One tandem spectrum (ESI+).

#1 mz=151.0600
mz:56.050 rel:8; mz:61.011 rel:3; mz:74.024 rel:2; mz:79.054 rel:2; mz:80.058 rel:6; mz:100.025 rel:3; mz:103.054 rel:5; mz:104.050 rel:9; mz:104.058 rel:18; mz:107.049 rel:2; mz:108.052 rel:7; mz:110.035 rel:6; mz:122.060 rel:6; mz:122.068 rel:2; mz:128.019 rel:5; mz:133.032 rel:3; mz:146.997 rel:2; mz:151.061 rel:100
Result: Best ion formula, uncertain: C5H11O5+. Elutes at 0.5 min.

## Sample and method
Organism or sample type: Homo sapiens
Acquired on: Q Exactive
Preparation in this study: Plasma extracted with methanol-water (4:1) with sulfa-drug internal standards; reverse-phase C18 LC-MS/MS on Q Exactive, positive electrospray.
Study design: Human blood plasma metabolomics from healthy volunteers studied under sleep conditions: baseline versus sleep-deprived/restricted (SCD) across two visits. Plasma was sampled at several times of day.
Clinical group: sleep deprivation
Method: C18 positive mode Q Exactive
Sampling clock time: 11:15
Material: blood plasma
Time: Visit2
Extract: methanol-water (4:1)
Study: ONR Primary - Human-Plasma
Tags: GNPS, metabolomics, sleep, humans
